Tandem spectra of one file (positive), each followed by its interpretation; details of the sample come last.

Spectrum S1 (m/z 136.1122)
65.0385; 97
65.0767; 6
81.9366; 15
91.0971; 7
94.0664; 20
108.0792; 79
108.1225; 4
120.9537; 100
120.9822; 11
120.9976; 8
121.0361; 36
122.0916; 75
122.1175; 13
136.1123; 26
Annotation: Ion formula probably C9H14N+. Some main peaks are unassigned, so the spectrum may be mixed. Retention time: 9.9 min.

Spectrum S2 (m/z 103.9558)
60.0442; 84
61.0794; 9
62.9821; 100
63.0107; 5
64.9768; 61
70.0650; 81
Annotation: Reads as inorganic or metal-containing ion. A better scan would help confirm this. Estimated probability 0.78. Retention time: 10.1 min.

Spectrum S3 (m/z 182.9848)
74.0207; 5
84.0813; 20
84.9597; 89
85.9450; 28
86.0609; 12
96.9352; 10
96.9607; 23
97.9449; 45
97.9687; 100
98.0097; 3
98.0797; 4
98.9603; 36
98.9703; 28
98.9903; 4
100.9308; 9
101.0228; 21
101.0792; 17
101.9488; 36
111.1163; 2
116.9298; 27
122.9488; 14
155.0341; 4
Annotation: Reads as inorganic or metal-containing ion. Estimated probability 0.65. Retention time: 10.1 min.

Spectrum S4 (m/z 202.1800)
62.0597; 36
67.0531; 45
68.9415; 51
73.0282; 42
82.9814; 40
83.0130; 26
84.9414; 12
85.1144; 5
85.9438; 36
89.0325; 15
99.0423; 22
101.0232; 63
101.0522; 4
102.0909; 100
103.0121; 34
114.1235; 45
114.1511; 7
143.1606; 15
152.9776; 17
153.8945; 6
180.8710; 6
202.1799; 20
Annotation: C11H24NO2+; most likely C11H23NO2 as [M+H]+. No structure assigned. Some main peaks are unassigned, so the spectrum may be mixed. Retention time: 9.8 min.

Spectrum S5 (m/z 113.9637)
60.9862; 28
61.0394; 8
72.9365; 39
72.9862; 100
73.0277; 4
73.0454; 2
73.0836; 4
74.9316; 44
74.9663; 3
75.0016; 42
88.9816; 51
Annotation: Reads as inorganic or metal-containing ion. A better scan would help confirm this. Estimated probability 0.66. Retention time: 9.8 min.

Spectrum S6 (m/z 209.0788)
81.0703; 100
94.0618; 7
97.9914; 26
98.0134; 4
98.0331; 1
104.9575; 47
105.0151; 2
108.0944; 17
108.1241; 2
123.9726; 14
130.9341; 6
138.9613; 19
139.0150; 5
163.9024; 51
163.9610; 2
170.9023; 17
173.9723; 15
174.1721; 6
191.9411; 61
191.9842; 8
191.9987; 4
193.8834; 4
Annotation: Small ions: 81.0703 C6H9+. No formula scored well. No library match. Retention time: 9.6 min.

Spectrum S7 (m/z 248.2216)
69.0703; 7 = C5H9+ loss of C8H21NO3
70.0730; 7
71.0482; 9 = C4H7O+ loss of C9H23NO2
74.0597; 5 = C3H8NO+ loss of C10H22O2
81.0697; 36 = C6H9+ loss of C7H21NO3
83.0482; 7 = C5H7O+ loss of C8H23NO2
88.0758; 13 = C4H10NO+ loss of C9H20O2
99.9696; 5
106.0630; 9
106.0865; 100 = C4H12NO2+ loss of C9H18O
107.0880; 5
109.0617; 6
110.9724; 7
114.8789; 8
115.0664; 11
123.1160; 5 = C9H15+ loss of C4H15NO3
142.0467; 4
145.0482; 11
147.9956; 7
192.9741; 8
198.9286; 9
229.8746; 5
Annotation: Ion formula probably C13H30NO3+. Estimated probability 0.68. Retention time: 10.0 min.

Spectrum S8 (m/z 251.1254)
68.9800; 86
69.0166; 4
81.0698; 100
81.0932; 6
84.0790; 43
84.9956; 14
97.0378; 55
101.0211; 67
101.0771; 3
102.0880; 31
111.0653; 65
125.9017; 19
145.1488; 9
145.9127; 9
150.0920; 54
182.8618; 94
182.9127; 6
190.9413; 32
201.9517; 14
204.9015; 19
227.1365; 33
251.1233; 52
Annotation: Small ions: 81.0698 C6H9+. No formula scored well. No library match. Retention time: 10.1 min.

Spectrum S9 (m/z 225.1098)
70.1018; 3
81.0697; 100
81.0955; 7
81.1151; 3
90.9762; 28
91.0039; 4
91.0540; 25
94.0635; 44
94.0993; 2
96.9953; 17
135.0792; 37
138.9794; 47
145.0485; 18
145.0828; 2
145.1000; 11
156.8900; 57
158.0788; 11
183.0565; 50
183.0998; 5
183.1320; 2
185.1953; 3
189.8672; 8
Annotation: Small ions: 81.0697 C6H9+. No formula scored well. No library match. Retention time: 10.1 min.

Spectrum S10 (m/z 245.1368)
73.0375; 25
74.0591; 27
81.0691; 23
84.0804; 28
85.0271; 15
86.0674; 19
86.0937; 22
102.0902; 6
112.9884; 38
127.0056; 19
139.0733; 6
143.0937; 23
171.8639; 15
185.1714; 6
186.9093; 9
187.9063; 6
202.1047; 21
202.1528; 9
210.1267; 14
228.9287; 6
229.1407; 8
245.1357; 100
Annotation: Small ions: 84.0804 C5H10N+, 81.0691 C6H9+, 74.0591 C3H8NO+. Possible markers: 84.0804 (lysine or pipecolate immonium). No formula scored well. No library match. Retention time: 9.9 min.

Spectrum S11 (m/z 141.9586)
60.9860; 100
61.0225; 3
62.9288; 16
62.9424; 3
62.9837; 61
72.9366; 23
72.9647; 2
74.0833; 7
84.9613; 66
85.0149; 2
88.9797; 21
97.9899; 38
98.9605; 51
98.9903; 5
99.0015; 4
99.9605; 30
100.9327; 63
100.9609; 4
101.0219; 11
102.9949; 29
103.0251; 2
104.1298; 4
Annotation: Reads as inorganic or metal-containing ion. Estimated probability 0.65. Retention time: 10.0 min.

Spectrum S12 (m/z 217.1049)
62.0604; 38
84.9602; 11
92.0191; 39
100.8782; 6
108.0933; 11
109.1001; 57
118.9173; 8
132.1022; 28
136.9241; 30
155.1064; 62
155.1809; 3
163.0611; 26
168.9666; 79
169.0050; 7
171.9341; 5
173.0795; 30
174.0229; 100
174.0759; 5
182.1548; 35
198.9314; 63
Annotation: Small ions: 62.0604 C2H8NO+. No formula scored well. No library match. Retention time: 9.7 min.

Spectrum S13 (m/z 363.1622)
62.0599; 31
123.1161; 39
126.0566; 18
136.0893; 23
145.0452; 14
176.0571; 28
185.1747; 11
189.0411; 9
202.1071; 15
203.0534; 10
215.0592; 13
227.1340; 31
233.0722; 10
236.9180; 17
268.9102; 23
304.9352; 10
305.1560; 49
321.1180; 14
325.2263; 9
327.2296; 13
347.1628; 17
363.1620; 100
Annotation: Small ions: 123.1161 C9H15+, 62.0599 C2H8NO+. No formula scored well. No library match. Retention time: 10.0 min.

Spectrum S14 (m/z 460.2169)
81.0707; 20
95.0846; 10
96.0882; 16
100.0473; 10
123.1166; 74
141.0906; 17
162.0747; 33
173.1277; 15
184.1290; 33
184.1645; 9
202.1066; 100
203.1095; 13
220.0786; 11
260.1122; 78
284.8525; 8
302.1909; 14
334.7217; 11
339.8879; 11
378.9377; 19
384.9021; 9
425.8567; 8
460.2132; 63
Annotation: Small ions: 123.1166 C9H15+, 95.0846 C7H11+, 81.0707 C6H9+. No formula scored well. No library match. Retention time: 9.7 min.

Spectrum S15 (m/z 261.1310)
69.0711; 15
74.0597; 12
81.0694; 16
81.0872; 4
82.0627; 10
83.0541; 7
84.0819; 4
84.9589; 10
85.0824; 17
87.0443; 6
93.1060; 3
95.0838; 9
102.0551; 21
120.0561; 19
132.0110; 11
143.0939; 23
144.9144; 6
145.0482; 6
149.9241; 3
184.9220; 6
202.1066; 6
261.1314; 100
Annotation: Small ions: 102.0551 C4H8NO2+, 81.0694 C6H9+, 74.0597 C3H8NO+. No formula scored well. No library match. Retention time: 10.2 min.

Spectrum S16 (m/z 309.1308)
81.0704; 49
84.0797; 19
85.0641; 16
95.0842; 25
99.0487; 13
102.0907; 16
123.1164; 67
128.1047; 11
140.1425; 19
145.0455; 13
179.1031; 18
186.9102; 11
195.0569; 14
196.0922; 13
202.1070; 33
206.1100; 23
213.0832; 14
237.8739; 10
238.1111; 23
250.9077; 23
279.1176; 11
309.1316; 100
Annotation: Small ions: 123.1164 C9H15+, 81.0704 C6H9+. No formula scored well. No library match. Retention time: 10.0 min.

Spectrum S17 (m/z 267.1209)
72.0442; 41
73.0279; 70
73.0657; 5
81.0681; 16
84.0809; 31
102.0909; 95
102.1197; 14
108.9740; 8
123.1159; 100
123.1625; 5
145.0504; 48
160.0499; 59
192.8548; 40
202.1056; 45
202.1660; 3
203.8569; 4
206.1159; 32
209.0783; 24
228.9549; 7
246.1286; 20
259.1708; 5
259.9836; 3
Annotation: Small ions: 123.1159 C9H15+, 84.0809 C5H10N+, 73.0279 C3H5O2+, 72.0442 C3H6NO+. Possible markers: 84.0809 (lysine or pipecolate immonium). No formula scored well. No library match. Retention time: 9.9 min.

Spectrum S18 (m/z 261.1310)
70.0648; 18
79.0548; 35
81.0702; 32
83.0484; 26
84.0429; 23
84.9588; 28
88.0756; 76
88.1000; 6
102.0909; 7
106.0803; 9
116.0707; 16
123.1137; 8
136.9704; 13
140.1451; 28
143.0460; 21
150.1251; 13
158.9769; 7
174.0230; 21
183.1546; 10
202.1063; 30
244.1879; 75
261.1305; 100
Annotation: Small ions: 116.0707 C5H10NO2+, 88.0756 C4H10NO+, 81.0702 C6H9+, 79.0548 C6H7+, 70.0648 C4H8N+. Possible markers: 70.0648 (proline immonium). No formula scored well. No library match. Retention time: 9.7 min.

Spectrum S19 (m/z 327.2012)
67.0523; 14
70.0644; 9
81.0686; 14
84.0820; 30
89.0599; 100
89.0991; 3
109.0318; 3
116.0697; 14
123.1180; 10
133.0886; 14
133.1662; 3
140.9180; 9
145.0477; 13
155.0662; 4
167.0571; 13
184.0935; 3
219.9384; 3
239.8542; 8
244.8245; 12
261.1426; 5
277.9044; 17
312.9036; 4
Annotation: Small ions: 116.0697 C5H10NO2+, 89.0599 C4H9O2+, 70.0644 C4H8N+. Possible markers: 89.0599 (polyethylene glycol unit). No formula scored well. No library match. Retention time: 9.9 min.

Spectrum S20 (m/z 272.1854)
74.0601; 100 = C3H8NO+ loss of C11H18O3
80.0574; 6
81.0484; 4
81.0698; 17 = C6H9+ loss of C8H17NO4
84.0233; 7
84.0813; 15 = C5H10N+ loss of C9H16O4
87.0450; 9
88.0740; 9
100.0752; 5 = C5H10NO+ loss of C9H16O3
115.0357; 11
123.1169; 58 = C9H15+ loss of C5H11NO4
124.1187; 10
145.0486; 19 = C6H9O4+ loss of C8H17N
146.0550; 7
149.0235; 5
182.0400; 5
187.0813; 7
201.8869; 5
202.1069; 34 = C9H16NO4+ loss of C5H10
212.9443; 5
255.1564; 7
258.1671; 5
Annotation: C14H26NO4+; most likely C14H25NO4 as [M+H]+. No structure assigned. Estimated probability 0.83. Retention time: 9.8 min.

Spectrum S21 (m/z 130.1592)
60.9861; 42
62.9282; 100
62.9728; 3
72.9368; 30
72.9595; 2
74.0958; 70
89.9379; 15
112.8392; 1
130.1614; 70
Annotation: Precursor loses C4H8 to 74.0958. Small ions: 74.0958 C4H12N+. No formula scored well. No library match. Retention time: 9.7 min.

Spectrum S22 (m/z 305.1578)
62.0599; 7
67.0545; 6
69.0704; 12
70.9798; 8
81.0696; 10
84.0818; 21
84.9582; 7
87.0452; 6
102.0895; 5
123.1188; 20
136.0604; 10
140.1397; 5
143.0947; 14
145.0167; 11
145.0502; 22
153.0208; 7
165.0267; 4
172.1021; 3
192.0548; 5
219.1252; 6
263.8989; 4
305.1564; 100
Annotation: Small ions: 81.0696 C6H9+, 69.0704 C5H9+, 67.0545 C5H7+, 62.0599 C2H8NO+. No formula scored well. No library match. Retention time: 10.1 min.

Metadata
Species: Homo sapiens
Acquired on: 6540 Q-TOF LC/MS
Time: 16 h
Material: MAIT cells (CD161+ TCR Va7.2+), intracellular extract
Treatment: IL-12/IL-18 cytokines
Dataset: Metabolomics Workbench ST001653 - GNPS Mucosal-Associated-Invariant-T (MAIT) cells stimulated with IL-12/IL-12, anti-CD3/CD28 or both for 16 hours
